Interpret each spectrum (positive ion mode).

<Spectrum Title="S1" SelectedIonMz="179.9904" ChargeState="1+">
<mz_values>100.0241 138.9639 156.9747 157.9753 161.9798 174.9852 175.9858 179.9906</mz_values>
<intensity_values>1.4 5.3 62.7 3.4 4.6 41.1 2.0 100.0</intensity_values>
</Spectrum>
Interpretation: Likely inorganic or metal-containing ion. (p = 0.80). Observed at 0.3 min.

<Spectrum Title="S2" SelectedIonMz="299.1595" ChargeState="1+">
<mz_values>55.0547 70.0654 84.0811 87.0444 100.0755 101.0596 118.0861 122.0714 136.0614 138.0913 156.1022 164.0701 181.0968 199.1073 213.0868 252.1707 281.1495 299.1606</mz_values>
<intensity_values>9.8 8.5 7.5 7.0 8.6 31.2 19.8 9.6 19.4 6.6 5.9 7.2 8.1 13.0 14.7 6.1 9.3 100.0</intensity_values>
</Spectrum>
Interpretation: Tentative composition C14H23N2O5+. This scan alone may not settle the call. (p = 0.87). Observed at 0.4 min.
Peaks: m/z 55.0547 C4H7+ | m/z 70.0654 C4H8N+ | m/z 84.0811 C5H10N+ | m/z 87.0444 C4H7O2+ | m/z 100.0755 C5H10NO+ | m/z 101.0596 C5H9O2+ | m/z 118.0861 C5H12NO2+ | m/z 138.0913 C8H12NO+ | m/z 156.1022 C8H14NO2+ | m/z 164.0701 C9H10NO2+ | m/z 181.0968 C9H13N2O2+ | m/z 199.1073 C9H15N2O3+ | m/z 213.0868 C9H13N2O4+ | m/z 281.1495 C14H21N2O4+ | m/z 299.1606 precursor

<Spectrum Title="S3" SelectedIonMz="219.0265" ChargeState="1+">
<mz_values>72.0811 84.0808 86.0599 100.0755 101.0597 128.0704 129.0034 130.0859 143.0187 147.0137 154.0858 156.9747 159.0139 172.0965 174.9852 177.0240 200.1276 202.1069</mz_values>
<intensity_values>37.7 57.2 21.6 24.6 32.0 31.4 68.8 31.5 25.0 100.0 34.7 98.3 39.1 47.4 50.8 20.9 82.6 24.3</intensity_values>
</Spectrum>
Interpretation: By mass alone: 86.0599 C4H8NO+. Observed at 0.3 min.

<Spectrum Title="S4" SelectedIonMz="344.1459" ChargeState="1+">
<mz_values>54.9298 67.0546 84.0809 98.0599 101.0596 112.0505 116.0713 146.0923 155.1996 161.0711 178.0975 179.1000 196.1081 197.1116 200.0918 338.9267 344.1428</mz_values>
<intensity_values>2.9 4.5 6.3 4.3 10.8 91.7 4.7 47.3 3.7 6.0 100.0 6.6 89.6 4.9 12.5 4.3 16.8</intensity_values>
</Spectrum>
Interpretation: By mass alone: 146.0923 C5H12N3O2+, 112.0505 C4H6N3O+, 101.0596 C5H9O2+, 84.0809 C5H10N+. Ranked ion formulas (unconfirmed): C14H22N3O7+, score 0.09. Observed at 0.4 min.

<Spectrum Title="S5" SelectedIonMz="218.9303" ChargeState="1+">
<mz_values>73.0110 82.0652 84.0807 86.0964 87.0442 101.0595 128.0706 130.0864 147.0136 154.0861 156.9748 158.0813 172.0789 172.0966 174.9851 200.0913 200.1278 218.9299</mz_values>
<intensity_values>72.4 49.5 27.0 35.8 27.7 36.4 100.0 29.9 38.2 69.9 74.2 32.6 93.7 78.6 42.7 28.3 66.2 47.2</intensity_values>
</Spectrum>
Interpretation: No annotation. Observed at 0.3 min.

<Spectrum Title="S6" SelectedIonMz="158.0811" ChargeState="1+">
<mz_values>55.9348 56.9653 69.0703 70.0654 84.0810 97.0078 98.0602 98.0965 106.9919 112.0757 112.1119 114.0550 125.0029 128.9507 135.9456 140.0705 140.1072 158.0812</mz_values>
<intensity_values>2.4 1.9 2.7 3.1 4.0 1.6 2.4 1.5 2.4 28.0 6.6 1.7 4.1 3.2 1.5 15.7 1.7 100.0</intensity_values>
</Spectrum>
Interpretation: Ion C7H12NO3+, likely [M+H]+ of C7H11NO3; structure open. (p = 0.83). Observed at 0.5 min.
Peaks: m/z 69.0703 C5H9+ | m/z 70.0654 C4H8N+ | m/z 84.0810 C5H10N+ | m/z 98.0602 C5H8NO+ | m/z 112.0757 C6H10NO+ | m/z 114.0550 C5H8NO2+ | m/z 140.0705 C7H10NO2+ | m/z 158.0812 precursor

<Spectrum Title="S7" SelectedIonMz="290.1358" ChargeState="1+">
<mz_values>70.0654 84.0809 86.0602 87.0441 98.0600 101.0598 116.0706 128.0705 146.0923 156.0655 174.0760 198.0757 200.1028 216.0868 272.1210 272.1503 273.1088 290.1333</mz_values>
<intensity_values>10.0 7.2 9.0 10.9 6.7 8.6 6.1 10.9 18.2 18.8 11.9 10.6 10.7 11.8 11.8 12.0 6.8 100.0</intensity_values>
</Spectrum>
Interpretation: Mass differences fit NH3 to 273.1088. By mass alone: 174.0760 C7H12NO4+, 156.0655 C7H10NO3+, 146.0923 C5H12N3O2+, 128.0705 C6H10NO2+, 116.0706 C5H10NO2+, 101.0598 C5H9O2+, 98.0600 C5H8NO+, 87.0441 C4H7O2+, 86.0602 C4H8NO+, 84.0809 C5H10N+, 70.0654 C4H8N+. Observed at 0.4 min.

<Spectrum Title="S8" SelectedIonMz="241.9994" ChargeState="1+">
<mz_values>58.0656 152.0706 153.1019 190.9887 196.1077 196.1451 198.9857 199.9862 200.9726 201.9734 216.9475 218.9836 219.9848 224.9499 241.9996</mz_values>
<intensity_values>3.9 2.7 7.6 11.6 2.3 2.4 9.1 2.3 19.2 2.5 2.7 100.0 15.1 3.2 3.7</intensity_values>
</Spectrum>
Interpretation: Likely inorganic or metal-containing ion. (p = 0.80). Observed at 0.3 min.

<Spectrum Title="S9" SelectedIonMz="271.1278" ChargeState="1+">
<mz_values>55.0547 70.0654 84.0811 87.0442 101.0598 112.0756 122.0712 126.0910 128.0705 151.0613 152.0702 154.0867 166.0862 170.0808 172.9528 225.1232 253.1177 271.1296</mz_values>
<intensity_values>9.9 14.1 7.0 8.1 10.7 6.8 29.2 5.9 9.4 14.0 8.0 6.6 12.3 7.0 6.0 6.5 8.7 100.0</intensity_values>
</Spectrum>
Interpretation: Tentative composition C12H19N2O5+. This scan alone may not settle the call. (p = 0.76). Observed at 0.4 min.
Peaks: m/z 55.0547 C4H7+ | m/z 70.0654 C4H8N+ | m/z 84.0811 C5H10N+ | m/z 87.0442 C4H7O2+ | m/z 101.0598 C5H9O2+ | m/z 112.0756 C6H10NO+ | m/z 126.0910 C7H12NO+ | m/z 128.0705 C6H10NO2+ | m/z 152.0702 C8H10NO2+ | m/z 154.0867 C8H12NO2+ | m/z 166.0862 C9H12NO2+ | m/z 170.0808 C8H12NO3+ | m/z 225.1232 C11H17N2O3+ | m/z 253.1177 C12H17N2O4+ | m/z 271.1296 precursor

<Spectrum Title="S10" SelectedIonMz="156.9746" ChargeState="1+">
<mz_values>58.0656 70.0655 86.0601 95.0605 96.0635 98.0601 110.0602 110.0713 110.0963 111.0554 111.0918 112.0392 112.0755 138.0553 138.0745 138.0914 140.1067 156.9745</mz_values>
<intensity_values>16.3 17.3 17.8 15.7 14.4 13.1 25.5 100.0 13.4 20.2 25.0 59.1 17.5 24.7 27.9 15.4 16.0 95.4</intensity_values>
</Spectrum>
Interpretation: Unknown. Observed at 0.4 min.

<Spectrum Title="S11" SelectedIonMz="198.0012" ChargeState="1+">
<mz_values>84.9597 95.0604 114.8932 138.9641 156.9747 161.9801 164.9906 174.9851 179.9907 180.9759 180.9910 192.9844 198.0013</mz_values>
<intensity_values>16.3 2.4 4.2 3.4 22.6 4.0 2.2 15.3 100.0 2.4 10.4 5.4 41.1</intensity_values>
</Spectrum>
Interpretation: Ion C5H5NNaO6+, likely [M+Na]+ of C5H5NO6; structure open. (p = 0.72). Observed at 0.3 min.
Peaks: m/z 156.9747 C3H2NaO6+ | m/z 179.9907 C5H3NNaO5+ | m/z 198.0013 precursor
Ranked candidates for C5H5NO6 [M+Na]+: N=C(C(=O)O)C(C(=O)O)C(=O)O (in silico) (11%) | O=C1NC(=O)C(O)(O)C(O)=C1O (in silico) (4%) | other (85%)

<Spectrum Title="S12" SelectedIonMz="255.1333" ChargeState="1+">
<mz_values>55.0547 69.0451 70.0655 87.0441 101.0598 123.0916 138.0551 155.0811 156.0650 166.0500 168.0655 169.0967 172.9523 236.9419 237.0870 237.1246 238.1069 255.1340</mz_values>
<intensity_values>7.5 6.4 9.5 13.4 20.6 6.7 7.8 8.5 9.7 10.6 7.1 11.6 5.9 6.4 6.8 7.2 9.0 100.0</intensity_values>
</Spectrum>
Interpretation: Composition C12H19N2O4+; not identified further. This scan alone may not settle the call. (p = 0.92). Observed at 0.4 min.
Peaks: m/z 55.0547 C4H7+ | m/z 69.0451 C3H5N2+ | m/z 70.0655 C4H8N+ | m/z 87.0441 C4H7O2+ | m/z 101.0598 C5H9O2+ | m/z 123.0916 C7H11N2+ | m/z 138.0551 C7H8NO2+ | m/z 155.0811 C7H11N2O2+ | m/z 156.0650 C7H10NO3+ | m/z 166.0500 C8H8NO3+ | m/z 168.0655 C8H10NO3+ | m/z 169.0967 C8H13N2O2+ | m/z 238.1069 C12H16NO4+ | m/z 255.1340 precursor

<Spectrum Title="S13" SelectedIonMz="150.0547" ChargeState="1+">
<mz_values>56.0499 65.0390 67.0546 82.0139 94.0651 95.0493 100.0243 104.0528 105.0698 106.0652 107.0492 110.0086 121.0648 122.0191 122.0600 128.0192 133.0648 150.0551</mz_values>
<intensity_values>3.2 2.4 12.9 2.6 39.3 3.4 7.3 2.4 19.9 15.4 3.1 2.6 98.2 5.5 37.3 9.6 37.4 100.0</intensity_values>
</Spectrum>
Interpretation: Composition C8H8NO2+; not identified further. Observed at 0.4 min.

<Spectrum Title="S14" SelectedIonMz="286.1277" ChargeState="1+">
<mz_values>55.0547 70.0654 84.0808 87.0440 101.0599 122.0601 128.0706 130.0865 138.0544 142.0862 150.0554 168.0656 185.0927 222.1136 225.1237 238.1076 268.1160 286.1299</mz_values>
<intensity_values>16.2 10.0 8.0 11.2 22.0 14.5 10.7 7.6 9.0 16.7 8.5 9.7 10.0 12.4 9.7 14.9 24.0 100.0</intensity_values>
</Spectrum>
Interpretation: Tentative composition C13H20NO6+. (p = 0.72). Observed at 0.4 min.
Peaks: m/z 55.0547 C4H7+ | m/z 70.0654 C4H8N+ | m/z 84.0808 C5H10N+ | m/z 87.0440 C4H7O2+ | m/z 101.0599 C5H9O2+ | m/z 122.0601 C7H8NO+ | m/z 128.0706 C6H10NO2+ | m/z 130.0865 C6H12NO2+ | m/z 138.0544 C7H8NO2+ | m/z 142.0862 C7H12NO2+ | m/z 150.0554 C8H8NO2+ | m/z 168.0656 C8H10NO3+ | m/z 238.1076 C12H16NO4+ | m/z 286.1299 precursor

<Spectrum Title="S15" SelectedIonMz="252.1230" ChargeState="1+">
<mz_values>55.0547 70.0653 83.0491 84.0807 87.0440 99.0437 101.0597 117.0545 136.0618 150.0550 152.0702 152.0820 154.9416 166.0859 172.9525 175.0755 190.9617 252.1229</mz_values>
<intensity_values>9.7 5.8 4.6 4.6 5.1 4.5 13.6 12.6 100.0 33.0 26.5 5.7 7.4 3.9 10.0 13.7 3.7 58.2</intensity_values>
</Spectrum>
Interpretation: Tentative composition C13H18NO4+. This scan alone may not settle the call. Observed at 0.4 min.

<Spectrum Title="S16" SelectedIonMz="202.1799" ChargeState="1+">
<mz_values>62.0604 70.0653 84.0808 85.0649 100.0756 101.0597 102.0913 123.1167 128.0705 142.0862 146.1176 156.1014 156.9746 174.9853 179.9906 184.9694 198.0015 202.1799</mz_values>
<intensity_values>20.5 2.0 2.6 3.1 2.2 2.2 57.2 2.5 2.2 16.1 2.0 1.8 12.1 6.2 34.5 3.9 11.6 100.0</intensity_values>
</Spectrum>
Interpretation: [M+H]+ of C11H23NO2; probably 4-Hydroxy-1-(2-hydroxyethyl)-2,2,6,6-tetramethylpiperidine, CC1(C)CC(O)CC(C)(C)N1CCO or a near isomer. Observed at 0.3 min.

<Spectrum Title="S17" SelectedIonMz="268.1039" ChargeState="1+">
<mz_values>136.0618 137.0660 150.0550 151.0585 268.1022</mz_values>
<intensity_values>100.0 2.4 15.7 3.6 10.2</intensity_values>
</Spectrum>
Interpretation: [M+H]+ of C10H13N5O4, probably Adenosine, Nc1ncnc2c1ncn2C1OC(CO)C(O)C1O. Class: Purine nucleosides. (p = 0.76). Observed at 0.4 min.
Peaks: m/z 136.0618 C5H6N5+ protonated adenine | m/z 150.0550 C8H8NO2+ | m/z 268.1022 precursor
Ranked candidates for C10H13N5O4 [M+H]+: Adenosine, Nc1ncnc2c1ncn2C1OC(CO)C(O)C1O (76%) | other (24%)

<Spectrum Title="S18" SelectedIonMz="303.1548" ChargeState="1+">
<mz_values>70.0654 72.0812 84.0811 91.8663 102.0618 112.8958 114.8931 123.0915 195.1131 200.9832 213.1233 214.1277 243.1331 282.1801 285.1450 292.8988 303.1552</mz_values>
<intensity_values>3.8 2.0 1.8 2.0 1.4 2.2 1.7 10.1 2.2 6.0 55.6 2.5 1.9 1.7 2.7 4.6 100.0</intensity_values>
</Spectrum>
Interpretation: Composition C13H23N2O6+; not identified further. This scan alone may not settle the call. (p = 0.91). Observed at 0.3 min.
Peaks: m/z 70.0654 C4H8N+ | m/z 123.0915 C7H11N2+ | m/z 213.1233 C10H17N2O3+ | m/z 285.1450 C13H21N2O5+ | m/z 303.1552 precursor

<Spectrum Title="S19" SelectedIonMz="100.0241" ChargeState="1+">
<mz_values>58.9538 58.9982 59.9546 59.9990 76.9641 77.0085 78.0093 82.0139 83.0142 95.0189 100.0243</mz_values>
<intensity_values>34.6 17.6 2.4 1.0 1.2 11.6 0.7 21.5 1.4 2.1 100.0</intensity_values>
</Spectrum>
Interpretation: Likely magnesium adduct ion: MgC2H6NO2+. (p = 0.74). Observed at 0.2 min.

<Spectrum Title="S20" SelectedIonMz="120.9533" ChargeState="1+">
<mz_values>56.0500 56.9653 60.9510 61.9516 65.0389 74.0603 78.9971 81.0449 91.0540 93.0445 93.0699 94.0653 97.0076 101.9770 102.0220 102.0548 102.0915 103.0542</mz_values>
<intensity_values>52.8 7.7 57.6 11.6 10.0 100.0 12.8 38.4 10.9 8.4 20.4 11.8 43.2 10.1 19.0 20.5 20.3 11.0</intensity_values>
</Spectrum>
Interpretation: No confident match or formula. Observed at 0.3 min.

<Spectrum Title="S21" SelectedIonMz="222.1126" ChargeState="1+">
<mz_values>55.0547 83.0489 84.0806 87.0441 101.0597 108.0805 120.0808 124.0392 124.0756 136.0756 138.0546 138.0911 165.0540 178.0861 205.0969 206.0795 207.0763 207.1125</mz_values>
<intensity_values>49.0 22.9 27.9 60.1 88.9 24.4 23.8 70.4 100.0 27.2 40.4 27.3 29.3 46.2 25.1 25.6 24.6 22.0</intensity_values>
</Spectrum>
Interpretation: Ion C12H16NO3+, likely [M+H]+ of C12H15NO3; structure open. (p = 0.82). Observed at 0.4 min.
Peaks: m/z 55.0547 C4H7+ | m/z 83.0489 C5H7O+ | m/z 84.0806 C5H10N+ | m/z 87.0441 C4H7O2+ | m/z 101.0597 C5H9O2+ | m/z 108.0805 C7H10N+ | m/z 120.0808 C8H10N+ | m/z 124.0392 C6H6NO2+ | m/z 124.0756 C7H10NO+ | m/z 136.0756 C8H10NO+ | m/z 138.0546 C7H8NO2+ | m/z 138.0911 C8H12NO+ | m/z 165.0540 C9H9O3+ | m/z 178.0861 C10H12NO2+

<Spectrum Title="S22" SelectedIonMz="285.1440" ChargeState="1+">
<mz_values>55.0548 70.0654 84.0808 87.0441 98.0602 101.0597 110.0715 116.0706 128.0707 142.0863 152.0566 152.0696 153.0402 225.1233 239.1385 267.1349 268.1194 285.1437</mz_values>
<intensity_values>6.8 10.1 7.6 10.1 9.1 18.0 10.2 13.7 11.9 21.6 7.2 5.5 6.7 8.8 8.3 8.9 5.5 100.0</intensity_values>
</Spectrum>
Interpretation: Tentative composition C13H21N2O5+. Class: Carboxylic acids and derivatives. This scan alone may not settle the call. (p = 0.79). Observed at 0.4 min.
Peaks: m/z 55.0548 C4H7+ | m/z 70.0654 C4H8N+ | m/z 84.0808 C5H10N+ | m/z 87.0441 C4H7O2+ | m/z 98.0602 C5H8NO+ | m/z 101.0597 C5H9O2+ | m/z 116.0706 C5H10NO2+ | m/z 128.0707 C6H10NO2+ | m/z 142.0863 C7H12NO2+ | m/z 152.0696 C8H10NO2+ | m/z 225.1233 C11H17N2O3+ | m/z 239.1385 C12H19N2O3+ | m/z 267.1349 C13H19N2O4+ | m/z 285.1437 precursor

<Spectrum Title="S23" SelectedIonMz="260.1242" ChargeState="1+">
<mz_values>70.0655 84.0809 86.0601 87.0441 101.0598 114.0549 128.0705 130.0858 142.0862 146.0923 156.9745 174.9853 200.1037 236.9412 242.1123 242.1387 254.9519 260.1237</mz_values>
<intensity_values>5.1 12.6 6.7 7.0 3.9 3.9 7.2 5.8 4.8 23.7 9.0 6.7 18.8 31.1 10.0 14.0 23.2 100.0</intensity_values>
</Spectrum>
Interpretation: Ion C10H18N3O5+, likely [M+H]+ of C10H17N3O5; structure open. Class: Carboxylic acids and derivatives. This scan alone may not settle the call. (p = 0.90). Observed at 0.3 min.
Peaks: m/z 70.0655 C4H8N+ | m/z 84.0809 C5H10N+ | m/z 86.0601 C4H8NO+ | m/z 87.0441 C4H7O2+ | m/z 101.0598 C5H9O2+ | m/z 114.0549 C5H8NO2+ | m/z 128.0705 C6H10NO2+ | m/z 130.0858 C6H12NO2+ | m/z 142.0862 C7H12NO2+ | m/z 146.0923 C5H12N3O2+ | m/z 200.1037 C8H14N3O3+ | m/z 260.1237 precursor

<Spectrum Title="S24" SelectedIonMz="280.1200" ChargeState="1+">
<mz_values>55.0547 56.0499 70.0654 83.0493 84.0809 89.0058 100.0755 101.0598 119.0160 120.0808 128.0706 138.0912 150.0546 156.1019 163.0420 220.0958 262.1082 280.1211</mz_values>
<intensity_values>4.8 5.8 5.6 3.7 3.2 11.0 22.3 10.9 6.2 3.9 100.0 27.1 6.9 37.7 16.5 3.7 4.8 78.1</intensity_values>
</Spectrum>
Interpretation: By mass alone: 156.1019 C8H14NO2+, 138.0912 C8H12NO+, 128.0706 C6H10NO2+, 101.0598 C5H9O2+, 100.0755 C5H10NO+, 70.0654 C4H8N+, 56.0499 C3H6N+. Observed at 0.5 min.

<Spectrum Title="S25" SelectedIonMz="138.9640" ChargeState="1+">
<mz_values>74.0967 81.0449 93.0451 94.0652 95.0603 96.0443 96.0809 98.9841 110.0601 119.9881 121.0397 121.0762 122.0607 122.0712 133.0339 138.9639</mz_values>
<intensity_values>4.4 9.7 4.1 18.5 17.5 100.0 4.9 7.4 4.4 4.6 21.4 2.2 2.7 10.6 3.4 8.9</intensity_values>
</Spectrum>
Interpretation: No confident match or formula. Observed at 0.3 min.

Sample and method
Species named by the depositors: Rhinoceros
MS platform: Q Exactive
Method: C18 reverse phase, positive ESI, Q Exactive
Project: SD Zoo - Rhino fecal samples 2019
